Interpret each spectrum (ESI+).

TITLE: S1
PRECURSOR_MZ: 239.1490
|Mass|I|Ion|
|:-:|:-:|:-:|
|57.0691|4||
|84.9590|17||
|89.0590|100|C4H9O2+|
|95.0849|3||
|102.9697|5||
|107.0696|3||
|113.9631|6||
|117.9590|5||
|120.9802|3||
|131.9737|5||
|133.0854|22|C6H13O3+|
|135.9696|3||
|156.9580|3||
|171.9295|3||
|174.9685|13||
|174.9908|5||
|175.9078|4||
|175.9841|3||
|192.9109|7||
|192.9791|8||
|193.0013|6||
|193.9187|3||
|197.9846|12||
|210.9216|8||
|215.9187|4||
|216.0539|5||
|216.9795|4||
|234.9898|3||
Annotation: Ion C10H23O6+, likely [M+H]+ of C10H22O6; structure open. Confidence 0.79. Energy setting: 25.
Candidates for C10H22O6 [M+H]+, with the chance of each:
pentaethylene glycol, OCCOCCOCCOCCOCCO, p=0.43
none of these, p=0.57

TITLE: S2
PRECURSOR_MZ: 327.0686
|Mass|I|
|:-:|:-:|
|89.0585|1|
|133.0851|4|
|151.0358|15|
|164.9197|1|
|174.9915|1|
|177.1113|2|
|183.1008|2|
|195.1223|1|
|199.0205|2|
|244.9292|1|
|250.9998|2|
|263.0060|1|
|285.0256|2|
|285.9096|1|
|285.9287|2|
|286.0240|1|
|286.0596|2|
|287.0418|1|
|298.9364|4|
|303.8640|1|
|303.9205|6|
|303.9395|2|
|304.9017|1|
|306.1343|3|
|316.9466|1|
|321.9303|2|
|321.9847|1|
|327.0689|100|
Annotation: Ion formula C12H16NaO9+; adduct and structure open. This scan alone may not settle the call. Energy setting: 10.

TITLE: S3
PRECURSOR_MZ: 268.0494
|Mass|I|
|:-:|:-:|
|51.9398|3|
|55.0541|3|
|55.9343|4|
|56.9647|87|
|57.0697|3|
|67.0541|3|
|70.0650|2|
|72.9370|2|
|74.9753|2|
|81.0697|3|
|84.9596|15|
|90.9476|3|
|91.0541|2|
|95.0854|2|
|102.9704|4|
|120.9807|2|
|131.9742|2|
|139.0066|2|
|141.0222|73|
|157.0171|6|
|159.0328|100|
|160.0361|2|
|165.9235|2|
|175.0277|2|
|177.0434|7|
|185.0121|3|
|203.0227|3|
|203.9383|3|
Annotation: Likely metal adduct ion. This scan alone may not settle the call. Confidence 0.75. Energy setting: 50.

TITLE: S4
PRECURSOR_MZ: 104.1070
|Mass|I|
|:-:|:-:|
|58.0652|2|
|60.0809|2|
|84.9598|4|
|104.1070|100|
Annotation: Ion formula C5H14NO+; adduct and structure open. Energy setting: 10.

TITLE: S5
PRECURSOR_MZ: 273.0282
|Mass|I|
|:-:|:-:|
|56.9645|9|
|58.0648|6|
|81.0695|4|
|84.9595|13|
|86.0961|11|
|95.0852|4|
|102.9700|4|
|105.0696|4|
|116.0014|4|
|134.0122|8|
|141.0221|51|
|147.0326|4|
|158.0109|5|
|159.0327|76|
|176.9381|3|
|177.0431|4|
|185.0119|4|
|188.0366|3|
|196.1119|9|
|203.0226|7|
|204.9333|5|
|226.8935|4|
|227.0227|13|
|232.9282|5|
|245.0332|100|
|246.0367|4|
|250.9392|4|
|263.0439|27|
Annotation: Likely calcium adduct ion: CaC9H13O7+. Confidence 0.59. Energy setting: 30.

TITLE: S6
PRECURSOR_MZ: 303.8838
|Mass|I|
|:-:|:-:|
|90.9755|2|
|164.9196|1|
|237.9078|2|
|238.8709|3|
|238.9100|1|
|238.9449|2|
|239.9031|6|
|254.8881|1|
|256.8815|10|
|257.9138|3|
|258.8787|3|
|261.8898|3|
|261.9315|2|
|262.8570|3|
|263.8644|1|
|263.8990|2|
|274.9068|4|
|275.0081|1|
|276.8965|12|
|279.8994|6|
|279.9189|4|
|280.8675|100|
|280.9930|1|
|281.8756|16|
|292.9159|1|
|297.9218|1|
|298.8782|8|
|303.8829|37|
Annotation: Likely inorganic or metal-containing ion. Confidence 0.80. Energy setting: 10.

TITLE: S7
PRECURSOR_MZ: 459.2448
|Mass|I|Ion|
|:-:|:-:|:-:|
|229.1547|100|C11H21N2O3+|
|230.1583|7||
|231.0975|2||
|441.2339|1||
|459.2447|47|C20H35N4O8+ precursor|
Annotation: Ion formula C20H35N4O8+; adduct and structure open. This scan alone may not settle the call. Confidence 0.97. Energy setting: 10.

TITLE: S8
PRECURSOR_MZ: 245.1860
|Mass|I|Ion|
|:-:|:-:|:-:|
|69.0700|2||
|86.0965|100|C5H12N+|
|87.0999|2||
|132.1020|2||
|163.0028|1||
|176.9720|2||
|194.9825|2||
|198.1125|2||
|199.1161|1||
|203.9036|1||
|221.9145|1||
|245.1861|2|C12H25N2O3+ precursor|
Annotation: Tentatively H-Leu-Ile-OH, CCC(C)C(NC(=O)C(N)CC(C)C)C(=O)O or a related isomer (C12H24N2O3, [M+H]+). Likely class: Carboxylic acids and derivatives. Confidence 0.52. Energy setting: 20.
Candidates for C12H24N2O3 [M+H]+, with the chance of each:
Isoleucylisoleucine, CCC(C)C(N)C(=O)NC(C(=O)O)C(C)CC, p=0.06
Leucylleucine, CC(C)CC(N)C(=O)NC(CC(C)C)C(=O)O, p=0.05
H-Leu-Ile-OH, CCC(C)C(NC(=O)C(N)CC(C)C)C(=O)O, p=0.05
H-Ile-Leu-OH, CCC(C)C(N)C(=O)NC(CC(C)C)C(=O)O, p=0.04
none of these, p=0.80

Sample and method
Study organism: Homo sapiens
Project: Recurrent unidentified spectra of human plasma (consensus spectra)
